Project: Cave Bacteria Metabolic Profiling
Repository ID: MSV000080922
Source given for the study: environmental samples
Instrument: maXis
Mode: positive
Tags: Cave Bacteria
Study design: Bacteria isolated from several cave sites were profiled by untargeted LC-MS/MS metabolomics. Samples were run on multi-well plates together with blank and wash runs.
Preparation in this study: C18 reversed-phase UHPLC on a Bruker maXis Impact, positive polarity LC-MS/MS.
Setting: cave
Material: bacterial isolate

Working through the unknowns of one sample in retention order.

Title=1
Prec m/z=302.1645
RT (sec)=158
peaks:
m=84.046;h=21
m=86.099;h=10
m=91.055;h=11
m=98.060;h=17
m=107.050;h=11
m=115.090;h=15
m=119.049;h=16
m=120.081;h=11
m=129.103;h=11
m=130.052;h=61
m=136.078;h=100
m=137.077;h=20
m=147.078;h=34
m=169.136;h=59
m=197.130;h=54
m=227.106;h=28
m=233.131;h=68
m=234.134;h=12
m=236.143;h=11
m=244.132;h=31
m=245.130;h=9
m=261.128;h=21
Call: Low-mass fragments fit 84.046 C4H6NO+.

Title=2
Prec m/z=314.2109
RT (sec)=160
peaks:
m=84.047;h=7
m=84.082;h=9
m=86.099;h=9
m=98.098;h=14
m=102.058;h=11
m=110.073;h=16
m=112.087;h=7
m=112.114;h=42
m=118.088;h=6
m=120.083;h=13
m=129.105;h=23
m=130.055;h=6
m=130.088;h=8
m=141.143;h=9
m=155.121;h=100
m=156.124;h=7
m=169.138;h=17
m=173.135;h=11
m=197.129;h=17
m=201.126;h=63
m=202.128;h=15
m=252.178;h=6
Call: Composition C15H28N3O4+; not identified further. This scan alone may not settle the call. Much of the strong signal is not assigned to this ion.

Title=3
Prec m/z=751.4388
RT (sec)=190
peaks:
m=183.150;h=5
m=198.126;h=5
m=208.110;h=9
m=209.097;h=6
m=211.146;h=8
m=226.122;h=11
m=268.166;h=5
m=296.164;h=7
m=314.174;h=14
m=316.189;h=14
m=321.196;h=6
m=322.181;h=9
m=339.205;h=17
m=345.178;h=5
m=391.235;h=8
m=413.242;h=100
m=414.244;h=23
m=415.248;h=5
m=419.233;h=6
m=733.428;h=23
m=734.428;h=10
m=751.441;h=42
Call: Ranked ion formulas (unconfirmed): C39H63N2O12+ (100% of fragment height). Losses from the precursor: H2O to 733.428.

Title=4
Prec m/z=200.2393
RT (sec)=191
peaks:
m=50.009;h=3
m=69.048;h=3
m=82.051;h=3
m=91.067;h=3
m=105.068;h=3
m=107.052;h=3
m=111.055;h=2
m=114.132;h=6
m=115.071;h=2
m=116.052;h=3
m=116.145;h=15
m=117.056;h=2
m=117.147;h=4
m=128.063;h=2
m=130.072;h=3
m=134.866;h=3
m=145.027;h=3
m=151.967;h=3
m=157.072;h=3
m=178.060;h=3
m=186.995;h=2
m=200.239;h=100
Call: Low-mass fragments fit 116.145 C7H18N+.

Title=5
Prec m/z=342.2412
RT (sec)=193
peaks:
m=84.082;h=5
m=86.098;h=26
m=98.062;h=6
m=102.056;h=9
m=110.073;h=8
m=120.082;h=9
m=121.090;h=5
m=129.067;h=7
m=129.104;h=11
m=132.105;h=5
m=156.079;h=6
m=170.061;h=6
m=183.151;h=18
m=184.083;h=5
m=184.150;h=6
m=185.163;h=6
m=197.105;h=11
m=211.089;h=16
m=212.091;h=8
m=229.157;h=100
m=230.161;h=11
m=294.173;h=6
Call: [M+H]+ of C17H31N3O4; a weak lead is diprotin A, CCC(C)C(N)C(=O)N1CCCC1C(=O)NC(C(=O)O)C(C)CC or something close to it. Likely class: Carboxylic acids and derivatives. (p = 0.57).
Possible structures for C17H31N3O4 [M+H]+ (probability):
  diprotin A, CCC(C)C(N)C(=O)N1CCCC1C(=O)NC(C(=O)O)C(C)CC: 20%
  none of these: 80%
Peak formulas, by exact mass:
  84.082 = C5H10N+
  102.056 = C4H8NO2+
  120.082 = C8H10N+
  129.067 = C5H9N2O2+
  129.104 = C6H13N2O+
  170.061 = C11H8NO+ loss of C6H24N2O3
  183.151 = C10H19N2O+ loss of C7H13NO3

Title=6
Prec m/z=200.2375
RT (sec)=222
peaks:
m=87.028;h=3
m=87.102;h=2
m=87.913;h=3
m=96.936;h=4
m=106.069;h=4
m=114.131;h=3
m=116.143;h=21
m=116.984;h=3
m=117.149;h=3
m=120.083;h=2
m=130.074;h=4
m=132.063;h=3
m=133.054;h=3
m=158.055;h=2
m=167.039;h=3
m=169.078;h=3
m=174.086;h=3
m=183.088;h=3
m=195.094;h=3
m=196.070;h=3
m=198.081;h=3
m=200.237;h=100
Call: Best ion formula, uncertain: C13H30N+.

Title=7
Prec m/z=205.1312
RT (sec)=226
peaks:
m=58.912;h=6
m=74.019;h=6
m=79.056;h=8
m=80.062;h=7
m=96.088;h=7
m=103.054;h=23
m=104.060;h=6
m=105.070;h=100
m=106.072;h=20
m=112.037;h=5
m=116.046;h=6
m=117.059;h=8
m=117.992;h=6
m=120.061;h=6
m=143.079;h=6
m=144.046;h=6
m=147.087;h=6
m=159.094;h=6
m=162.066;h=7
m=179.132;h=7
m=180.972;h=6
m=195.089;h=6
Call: Best ion formula, uncertain: C12H17N2O+. This scan alone may not settle the call. (p = 0.75).
Peak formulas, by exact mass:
  79.056 = C6H7+ loss of C6H10N2O
  103.054 = C8H7+ loss of C4H10N2O
  105.070 = C8H9+ loss of C4H8N2O

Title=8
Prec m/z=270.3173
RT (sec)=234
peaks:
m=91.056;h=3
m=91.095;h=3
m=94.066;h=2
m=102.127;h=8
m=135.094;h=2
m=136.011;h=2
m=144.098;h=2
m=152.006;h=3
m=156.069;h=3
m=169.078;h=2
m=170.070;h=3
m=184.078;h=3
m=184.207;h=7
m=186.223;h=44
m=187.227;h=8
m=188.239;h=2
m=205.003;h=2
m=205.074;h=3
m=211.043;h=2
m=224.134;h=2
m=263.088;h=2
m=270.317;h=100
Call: Best ion formula, uncertain: C18H40N+. Likely class: Organonitrogen compounds. (p = 0.85).
Peak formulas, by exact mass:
  102.127 = C6H16N+ loss of C12H24
  184.207 = C12H26N+ loss of C6H14
  186.223 = C12H28N+ loss of C6H12
  270.317 = C18H40N+ (precursor)

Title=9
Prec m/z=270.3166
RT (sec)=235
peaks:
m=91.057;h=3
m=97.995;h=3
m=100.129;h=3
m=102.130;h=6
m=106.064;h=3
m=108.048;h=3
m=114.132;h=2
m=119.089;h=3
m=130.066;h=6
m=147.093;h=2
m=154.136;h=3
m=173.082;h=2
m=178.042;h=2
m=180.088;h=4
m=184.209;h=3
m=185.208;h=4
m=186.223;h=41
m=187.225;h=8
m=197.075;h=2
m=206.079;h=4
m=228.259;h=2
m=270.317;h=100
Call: Best ion formula, uncertain: C18H40N+. (p = 0.59).
Peak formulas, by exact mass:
  102.130 = C6H16N+ loss of C12H24
  186.223 = C12H28N+ loss of C6H12
  270.317 = C18H40N+ (precursor)

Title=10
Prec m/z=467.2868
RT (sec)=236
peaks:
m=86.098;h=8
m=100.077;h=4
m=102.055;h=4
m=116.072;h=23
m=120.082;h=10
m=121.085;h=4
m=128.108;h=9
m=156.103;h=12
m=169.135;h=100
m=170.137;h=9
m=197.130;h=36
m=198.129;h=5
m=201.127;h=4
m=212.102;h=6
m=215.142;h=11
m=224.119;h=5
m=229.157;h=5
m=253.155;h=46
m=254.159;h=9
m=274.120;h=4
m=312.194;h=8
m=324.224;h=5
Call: Low-mass fragments fit 116.072 C5H10NO2+, 86.098 C5H12N+.

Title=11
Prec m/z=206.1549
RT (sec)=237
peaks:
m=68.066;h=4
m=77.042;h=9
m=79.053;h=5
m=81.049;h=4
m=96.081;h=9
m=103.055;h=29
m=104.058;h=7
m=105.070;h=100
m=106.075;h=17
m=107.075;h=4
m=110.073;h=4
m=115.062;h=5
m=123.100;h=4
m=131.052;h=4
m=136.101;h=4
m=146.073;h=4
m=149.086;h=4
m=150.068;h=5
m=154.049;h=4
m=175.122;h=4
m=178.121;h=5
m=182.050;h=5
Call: Best ion formula, uncertain: C13H20NO+. (p = 0.81).
Peak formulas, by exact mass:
  79.053 = C6H7+ loss of C7H13NO
  96.081 = C6H10N+ loss of C7H10O
  103.055 = C8H7+ loss of C5H13NO
  105.070 = C8H9+ loss of C5H11NO
  178.121 = C11H16NO+ loss of C2H4

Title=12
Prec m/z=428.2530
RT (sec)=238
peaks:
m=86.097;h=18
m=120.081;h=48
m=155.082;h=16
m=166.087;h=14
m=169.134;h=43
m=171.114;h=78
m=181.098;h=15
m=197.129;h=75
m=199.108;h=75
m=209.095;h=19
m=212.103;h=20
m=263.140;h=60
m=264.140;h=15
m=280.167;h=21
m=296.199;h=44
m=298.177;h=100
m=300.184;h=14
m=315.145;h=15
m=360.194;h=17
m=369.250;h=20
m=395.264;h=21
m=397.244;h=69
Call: Ranked ion formulas (unconfirmed): C24H34N3O4+ (96% of fragment height). Losses from the precursor: C5H8 to 360.194. Low-mass fragments fit 86.097 C5H12N+.

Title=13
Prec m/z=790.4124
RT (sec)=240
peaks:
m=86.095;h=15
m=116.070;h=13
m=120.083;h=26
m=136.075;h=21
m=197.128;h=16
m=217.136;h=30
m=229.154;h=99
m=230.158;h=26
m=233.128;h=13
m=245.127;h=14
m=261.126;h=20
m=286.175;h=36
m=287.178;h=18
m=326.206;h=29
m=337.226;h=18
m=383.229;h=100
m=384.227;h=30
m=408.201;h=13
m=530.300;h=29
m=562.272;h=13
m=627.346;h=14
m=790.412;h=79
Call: [M+H]+ of C41H55N7O9; a weak lead is CCC(C)C(NC(=O)C1CCCN1C(=O)CNC(=O)C1CCCN1C(=O)C(Cc1ccccc1)NC(=O)C1CCCN1C(=O)C(N)Cc1ccc(O)cc1)C(=O)O or something close to it. (p = 0.64).
Possible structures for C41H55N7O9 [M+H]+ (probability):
  CCC(C)C(NC(=O)C1CCCN1C(=O)CNC(=O)C1CCCN1C(=O)C(Cc1ccccc1)NC(=O)C1CCCN1C(=O)C(N)Cc1ccc(O)cc1)C(=O)O: 64%
  none of these: 36%
Peak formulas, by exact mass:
  86.095 = C5H12N+
  116.070 = C5H10NO2+
  136.075 = C8H10NO+
  197.128 = C10H17N2O2+
  217.136 = C13H17N2O+
  229.154 = C11H21N2O3+
  233.128 = C13H17N2O2+
  790.412 = C41H56N7O9+ (precursor)

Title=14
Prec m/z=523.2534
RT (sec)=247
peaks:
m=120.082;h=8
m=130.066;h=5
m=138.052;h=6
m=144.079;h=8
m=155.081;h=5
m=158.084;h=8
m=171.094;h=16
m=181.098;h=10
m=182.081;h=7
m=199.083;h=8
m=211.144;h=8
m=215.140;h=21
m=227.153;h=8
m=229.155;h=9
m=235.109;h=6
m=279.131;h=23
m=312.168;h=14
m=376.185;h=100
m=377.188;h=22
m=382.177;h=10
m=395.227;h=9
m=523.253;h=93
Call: C26H36N4NaO6+; most likely C26H36N4O6 as [M+Na]+. No structure assigned. Likely class: Polypeptides. This scan alone may not settle the call. (p = 0.90).
Peak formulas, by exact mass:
  120.082 = C8H10N+
  130.066 = C9H8N+
  523.253 = C26H36N4NaO6+ (precursor)

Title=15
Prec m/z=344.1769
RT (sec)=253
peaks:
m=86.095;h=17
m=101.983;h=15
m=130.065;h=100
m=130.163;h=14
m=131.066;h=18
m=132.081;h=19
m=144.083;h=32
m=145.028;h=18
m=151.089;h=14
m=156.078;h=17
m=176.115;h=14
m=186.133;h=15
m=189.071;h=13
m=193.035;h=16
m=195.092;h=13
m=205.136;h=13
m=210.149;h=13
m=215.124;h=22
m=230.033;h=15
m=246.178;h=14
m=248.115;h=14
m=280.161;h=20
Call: Losses from the precursor: CH2O2 + H2O to 280.161. Low-mass fragments fit 86.095 C5H12N+.

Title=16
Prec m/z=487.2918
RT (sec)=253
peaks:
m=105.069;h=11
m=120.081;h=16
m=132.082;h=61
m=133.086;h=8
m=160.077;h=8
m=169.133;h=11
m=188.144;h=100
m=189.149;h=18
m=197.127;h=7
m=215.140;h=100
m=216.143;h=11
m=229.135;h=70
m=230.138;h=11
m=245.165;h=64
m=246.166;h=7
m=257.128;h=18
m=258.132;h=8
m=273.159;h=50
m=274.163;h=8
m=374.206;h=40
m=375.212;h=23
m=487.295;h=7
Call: C26H39N4O5+; most likely C26H38N4O5 as [M+H]+. No structure assigned. (p = 0.76).
Peak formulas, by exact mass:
  105.069 = C8H9+
  120.081 = C8H10N+
  132.082 = C9H10N+
  160.077 = C10H10NO+
  169.133 = C9H17N2O+
  188.144 = C13H18N+
  197.127 = C10H17N2O2+
  215.140 = C10H19N2O3+
  229.135 = C14H17N2O+
  245.165 = C15H21N2O+
  257.128 = C15H17N2O2+
  273.159 = C16H21N2O2+
  374.206 = C20H28N3O4+ loss of C6H11NO
  487.295 = C26H39N4O5+ (precursor)

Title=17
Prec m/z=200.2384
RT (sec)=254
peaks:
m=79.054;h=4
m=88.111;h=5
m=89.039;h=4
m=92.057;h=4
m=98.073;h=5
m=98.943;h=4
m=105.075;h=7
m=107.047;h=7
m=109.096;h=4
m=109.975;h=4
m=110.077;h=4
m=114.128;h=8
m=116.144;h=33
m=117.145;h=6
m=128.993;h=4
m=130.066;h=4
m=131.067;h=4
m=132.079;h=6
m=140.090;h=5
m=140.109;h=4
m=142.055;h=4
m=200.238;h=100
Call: Best ion formula, uncertain: C13H30N+.

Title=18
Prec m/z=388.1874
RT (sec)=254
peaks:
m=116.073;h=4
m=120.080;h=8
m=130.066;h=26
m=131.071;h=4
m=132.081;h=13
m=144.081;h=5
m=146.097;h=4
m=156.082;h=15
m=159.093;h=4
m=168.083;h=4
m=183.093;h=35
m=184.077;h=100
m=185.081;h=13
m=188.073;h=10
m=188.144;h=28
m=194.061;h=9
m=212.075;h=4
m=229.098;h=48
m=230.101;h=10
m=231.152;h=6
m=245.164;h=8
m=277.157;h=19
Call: Ranked ion formulas (unconfirmed): C20H26N3O5+ (97% of fragment height); C18H31NO6P+ (100% of fragment height).

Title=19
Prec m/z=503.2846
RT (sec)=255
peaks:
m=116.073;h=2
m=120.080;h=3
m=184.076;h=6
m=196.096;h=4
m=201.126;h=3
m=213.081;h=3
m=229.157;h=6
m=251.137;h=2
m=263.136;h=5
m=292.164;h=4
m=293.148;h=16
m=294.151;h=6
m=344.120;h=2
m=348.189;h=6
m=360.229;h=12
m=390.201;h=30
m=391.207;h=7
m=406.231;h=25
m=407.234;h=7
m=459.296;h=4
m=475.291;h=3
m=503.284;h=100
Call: Best ion formula, uncertain: C24H40N4NaO6+. Another ion of the same compound would help confirm this. (p = 0.73).
Peak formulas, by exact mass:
  184.076 = C12H10NO+
  344.120 = C15H19N3NaO5+ loss of C9H21NO
  459.296 = C23H40N4NaO4+ loss of CO2
  475.291 = C23H40N4NaO5+ loss of CO
  503.284 = C24H40N4NaO6+ (precursor)

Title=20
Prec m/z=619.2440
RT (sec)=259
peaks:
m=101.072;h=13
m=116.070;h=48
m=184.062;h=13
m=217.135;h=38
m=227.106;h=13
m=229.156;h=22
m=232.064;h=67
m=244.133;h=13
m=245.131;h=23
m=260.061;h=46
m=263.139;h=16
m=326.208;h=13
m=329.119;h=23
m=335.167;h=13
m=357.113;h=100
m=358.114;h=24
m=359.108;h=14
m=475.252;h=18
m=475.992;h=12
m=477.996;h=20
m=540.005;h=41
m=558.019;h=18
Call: C29H39N4O9S+; most likely C29H38N4O9S as [M+H]+. No structure assigned. This scan alone may not settle the call. (p = 0.71).
Peak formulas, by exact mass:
  101.072 = C4H9N2O+
  116.070 = C5H10NO2+
  229.156 = C11H21N2O3+
  244.133 = C15H18NO2+
  260.061 = C10H14NO5S+
  263.139 = C14H19N2O3+

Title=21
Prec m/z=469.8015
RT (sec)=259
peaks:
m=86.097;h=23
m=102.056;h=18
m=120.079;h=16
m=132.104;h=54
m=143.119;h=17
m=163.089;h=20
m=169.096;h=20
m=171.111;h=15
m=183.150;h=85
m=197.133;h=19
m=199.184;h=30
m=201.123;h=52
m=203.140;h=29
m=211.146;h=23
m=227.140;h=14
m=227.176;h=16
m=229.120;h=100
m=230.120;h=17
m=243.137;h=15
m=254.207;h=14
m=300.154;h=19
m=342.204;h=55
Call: Low-mass fragments fit 102.056 C4H8NO2+, 86.097 C5H12N+.

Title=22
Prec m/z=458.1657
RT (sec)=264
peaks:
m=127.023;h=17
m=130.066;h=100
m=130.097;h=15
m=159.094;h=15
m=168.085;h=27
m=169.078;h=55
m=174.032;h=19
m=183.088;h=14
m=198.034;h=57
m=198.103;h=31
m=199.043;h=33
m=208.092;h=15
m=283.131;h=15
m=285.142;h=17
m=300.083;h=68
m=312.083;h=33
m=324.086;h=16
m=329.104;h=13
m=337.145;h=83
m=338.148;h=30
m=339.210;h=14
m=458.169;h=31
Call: Ranked ion formulas (unconfirmed): C24H29ClN3O2S+ (100% of fragment height).
